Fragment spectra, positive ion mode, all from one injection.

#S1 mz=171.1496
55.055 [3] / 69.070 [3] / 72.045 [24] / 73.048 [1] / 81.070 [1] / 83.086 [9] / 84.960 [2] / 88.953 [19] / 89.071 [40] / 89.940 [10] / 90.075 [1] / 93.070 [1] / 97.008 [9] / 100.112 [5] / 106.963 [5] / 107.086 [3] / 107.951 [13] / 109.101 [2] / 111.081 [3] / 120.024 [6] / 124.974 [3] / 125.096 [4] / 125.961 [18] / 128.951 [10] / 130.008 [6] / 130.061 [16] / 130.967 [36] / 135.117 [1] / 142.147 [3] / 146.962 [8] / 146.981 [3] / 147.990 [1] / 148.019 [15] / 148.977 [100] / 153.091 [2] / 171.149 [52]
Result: Best ion formula, uncertain: C9H19N2O+. Some main peaks are unassigned, so the spectrum may be mixed. Observed at 1.8 min.

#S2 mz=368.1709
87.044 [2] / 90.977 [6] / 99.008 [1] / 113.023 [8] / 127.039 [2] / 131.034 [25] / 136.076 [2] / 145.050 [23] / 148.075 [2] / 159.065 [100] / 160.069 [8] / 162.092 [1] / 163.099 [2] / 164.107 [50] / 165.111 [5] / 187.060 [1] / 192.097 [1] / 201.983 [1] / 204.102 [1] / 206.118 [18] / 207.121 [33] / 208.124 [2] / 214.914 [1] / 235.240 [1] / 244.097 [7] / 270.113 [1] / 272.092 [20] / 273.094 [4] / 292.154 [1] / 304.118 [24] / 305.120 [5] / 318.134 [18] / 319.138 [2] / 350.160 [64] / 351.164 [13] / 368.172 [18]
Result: C18H26NO7+; most likely C18H25NO7 as [M+H]+. No structure assigned. Observed at 1.8 min.
Peaks:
368.172: precursor
350.160: C18H24NO6+ loss of H2O
318.134: C17H20NO5+ loss of CH6O2
304.118: C16H18NO5+ loss of C2H8O2
272.092: C15H14NO4+ loss of C3H12O3
206.118: C12H16NO2+
164.107: C10H14NO+
159.065: C7H11O4+
145.050: C6H9O4+
131.034: C5H7O4+
113.023: C5H5O3+

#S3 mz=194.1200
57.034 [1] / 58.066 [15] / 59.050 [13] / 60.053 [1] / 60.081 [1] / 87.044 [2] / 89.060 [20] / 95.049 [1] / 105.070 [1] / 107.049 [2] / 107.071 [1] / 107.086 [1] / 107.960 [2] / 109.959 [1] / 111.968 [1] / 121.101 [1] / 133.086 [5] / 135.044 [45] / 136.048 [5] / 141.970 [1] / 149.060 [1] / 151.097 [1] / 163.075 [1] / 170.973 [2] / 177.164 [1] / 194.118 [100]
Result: C11H16NO2+; most likely C11H15NO2 as [M+H]+. No structure assigned. Observed at 1.7 min.
Ranked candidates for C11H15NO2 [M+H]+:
0.20 Butyl 4-aminobenzoate, CCCCOC(=O)c1ccc(N)cc1
0.04 pentyl pyridine-4-carboxylate, CCCCCOC(=O)c1ccncc1
0.76 something else
Peaks:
194.118: precursor
135.044: C8H7O2+ loss of C3H9N
107.049: C7H7O+ loss of C4H9NO
87.044: C4H7O2+
59.050: C3H7O+
58.066: C3H8N+

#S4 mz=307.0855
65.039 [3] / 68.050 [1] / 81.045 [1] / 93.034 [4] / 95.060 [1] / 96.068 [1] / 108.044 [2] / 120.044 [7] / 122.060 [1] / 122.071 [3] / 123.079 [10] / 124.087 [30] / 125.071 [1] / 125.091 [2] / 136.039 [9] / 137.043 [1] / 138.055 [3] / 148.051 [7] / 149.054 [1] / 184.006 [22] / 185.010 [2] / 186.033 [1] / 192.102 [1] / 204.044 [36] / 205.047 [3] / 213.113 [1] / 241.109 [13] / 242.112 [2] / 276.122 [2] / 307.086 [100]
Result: [M+H]+ of C13H14N4O3S, probably Cc1cc(C)nc(NS(=O)(=O)c2ccc(NC=O)cc2)n1. Class: Benzene and substituted derivatives. Observed at 1.8 min.
Ranked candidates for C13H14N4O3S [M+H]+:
0.73 Cc1cc(C)nc(NS(=O)(=O)c2ccc(NC=O)cc2)n1
0.27 something else
Peaks:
307.086: precursor
241.109: C13H13N4O+ loss of H2O2S
204.044: C6H10N3O3S+
184.006: C7H6NO3S+
148.051: C7H6N3O+
138.055: C7H8NO2+
136.039: C7H6NO2+
124.087: C6H10N3+
123.079: C6H9N3+•
122.071: C6H8N3+
120.044: C7H6NO+
108.044: C6H6NO+
93.034: C6H5O+
65.039: C5H5+

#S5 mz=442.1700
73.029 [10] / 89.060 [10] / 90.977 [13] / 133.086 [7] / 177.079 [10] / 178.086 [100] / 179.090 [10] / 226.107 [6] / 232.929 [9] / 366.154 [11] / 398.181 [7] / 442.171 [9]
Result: Best ion formula, uncertain: C20H28NO10+. Observed at 1.7 min.
Peaks:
442.171: precursor
398.181: C19H28NO8+ loss of CO2
366.154: C18H24NO7+ loss of C2H4O3
226.107: C11H16NO4+
178.086: C10H12NO2+
133.086: C6H13O3+
89.060: C4H9O2+
73.029: C3H5O2+

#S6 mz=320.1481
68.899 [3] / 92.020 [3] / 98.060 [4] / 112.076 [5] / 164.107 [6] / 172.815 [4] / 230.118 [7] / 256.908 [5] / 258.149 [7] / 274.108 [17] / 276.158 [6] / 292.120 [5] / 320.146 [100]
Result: Mass differences fit CO2 to 276.158. By mass alone: 164.107 C10H14NO+, 112.076 C6H10NO+, 98.060 C5H8NO+. Observed at 1.8 min.

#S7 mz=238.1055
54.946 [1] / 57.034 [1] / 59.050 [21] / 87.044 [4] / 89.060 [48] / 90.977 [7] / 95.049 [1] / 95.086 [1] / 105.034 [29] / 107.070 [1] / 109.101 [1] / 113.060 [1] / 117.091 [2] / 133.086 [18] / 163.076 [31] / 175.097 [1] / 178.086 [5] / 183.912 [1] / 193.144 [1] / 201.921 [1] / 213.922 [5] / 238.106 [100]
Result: Best ion formula, uncertain: C10H17NNaO4+. This ion alone may not settle the call. Observed at 1.7 min.
Peaks:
238.106: precursor
178.086: C10H12NO2+ loss of H5NaO2
163.076: C10H11O2+ loss of H6NNaO2
133.086: C6H13O3+
105.034: C7H5O+
89.060: C4H9O2+
87.044: C4H7O2+
59.050: C3H7O+

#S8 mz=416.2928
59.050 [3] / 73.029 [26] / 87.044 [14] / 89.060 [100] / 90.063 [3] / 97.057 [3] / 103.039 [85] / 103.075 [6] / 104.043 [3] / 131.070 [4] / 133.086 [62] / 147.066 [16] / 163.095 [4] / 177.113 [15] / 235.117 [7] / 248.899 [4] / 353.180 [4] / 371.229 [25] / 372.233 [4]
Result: By mass alone: 133.086 C6H13O3+, 103.075 C5H11O2+, 103.039 C4H7O3+, 89.060 C4H9O2+, 87.044 C4H7O2+, 73.029 C3H5O2+. Observed at 1.8 min.

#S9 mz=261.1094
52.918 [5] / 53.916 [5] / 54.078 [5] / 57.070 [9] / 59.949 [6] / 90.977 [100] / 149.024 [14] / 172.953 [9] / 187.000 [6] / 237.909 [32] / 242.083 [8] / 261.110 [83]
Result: Reads as inorganic or metal-containing ion. Observed at 1.8 min.

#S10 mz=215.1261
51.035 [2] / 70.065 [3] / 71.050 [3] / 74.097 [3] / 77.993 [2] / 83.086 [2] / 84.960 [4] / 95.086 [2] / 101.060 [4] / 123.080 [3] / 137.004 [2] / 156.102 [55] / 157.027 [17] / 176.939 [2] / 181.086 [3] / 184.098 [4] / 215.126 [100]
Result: By mass alone: 156.102 C8H14NO2+, 123.080 C8H11O+, 101.060 C5H9O2+, 74.097 C4H12N+. Observed at 1.8 min.

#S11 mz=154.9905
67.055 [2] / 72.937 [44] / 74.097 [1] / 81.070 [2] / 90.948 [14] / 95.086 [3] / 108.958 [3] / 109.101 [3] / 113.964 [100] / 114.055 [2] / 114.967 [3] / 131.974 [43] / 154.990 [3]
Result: Reads as inorganic or metal-containing ion. Observed at 1.8 min.

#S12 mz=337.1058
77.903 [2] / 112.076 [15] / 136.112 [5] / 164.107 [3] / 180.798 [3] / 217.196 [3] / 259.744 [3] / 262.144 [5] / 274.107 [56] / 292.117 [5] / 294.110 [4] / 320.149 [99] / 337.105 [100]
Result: By mass alone: 136.112 C9H14N+, 112.076 C6H10NO+. Observed at 1.7 min.

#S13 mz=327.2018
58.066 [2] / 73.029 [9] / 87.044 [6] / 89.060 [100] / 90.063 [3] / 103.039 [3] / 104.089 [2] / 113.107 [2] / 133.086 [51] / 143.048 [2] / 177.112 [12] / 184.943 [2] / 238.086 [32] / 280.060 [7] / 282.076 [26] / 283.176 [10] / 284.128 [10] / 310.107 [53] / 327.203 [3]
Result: heptaethylene glycol, OCCOCCOCCOCCOCCOCCOCCO; C14H30O8, [M+H]+. No standard was run. Class: Organooxygen compounds. This scan alone may not settle the call. Observed at 1.8 min.
Ranked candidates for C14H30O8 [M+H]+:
0.92 heptaethylene glycol, OCCOCCOCCOCCOCCOCCOCCO
0.08 something else
Peaks:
327.203: precursor
283.176: C12H27O7+ loss of C2H4O
177.112: C8H17O4+
133.086: C6H13O3+
89.060: C4H9O2+
87.044: C4H7O2+
73.029: C3H5O2+

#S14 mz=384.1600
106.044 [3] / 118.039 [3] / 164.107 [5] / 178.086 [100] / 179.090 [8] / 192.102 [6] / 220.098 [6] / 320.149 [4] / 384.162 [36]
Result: Best ion formula, uncertain: C17H26N3O5S+. Observed at 1.8 min.
Peaks:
384.162: precursor
320.149: C17H22NO5+ loss of H4N2S
220.098: C12H14NO3+
192.102: C11H14NO2+
178.086: C10H12NO2+
164.107: C10H14NO+

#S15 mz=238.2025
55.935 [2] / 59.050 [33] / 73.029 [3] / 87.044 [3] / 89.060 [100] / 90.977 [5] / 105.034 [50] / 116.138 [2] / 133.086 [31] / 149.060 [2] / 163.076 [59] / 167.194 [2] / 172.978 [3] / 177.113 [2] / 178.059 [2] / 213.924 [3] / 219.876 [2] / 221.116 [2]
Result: Unassigned. Observed at 1.8 min.

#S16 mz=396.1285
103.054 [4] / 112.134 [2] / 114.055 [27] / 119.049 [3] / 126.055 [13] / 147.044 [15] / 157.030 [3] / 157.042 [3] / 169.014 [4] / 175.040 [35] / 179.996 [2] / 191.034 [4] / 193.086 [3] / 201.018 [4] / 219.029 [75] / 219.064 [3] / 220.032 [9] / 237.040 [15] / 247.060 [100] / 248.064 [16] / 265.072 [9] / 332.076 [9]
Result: By mass alone: 126.055 C6H8NO2+, 114.055 C5H8NO2+. Observed at 1.8 min.

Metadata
Organism or sample type: Homo sapiens
MS platform: Q Exactive
Extract: ethanol-water (9:1)
Method: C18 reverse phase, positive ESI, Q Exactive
Run type: standard
MassIVE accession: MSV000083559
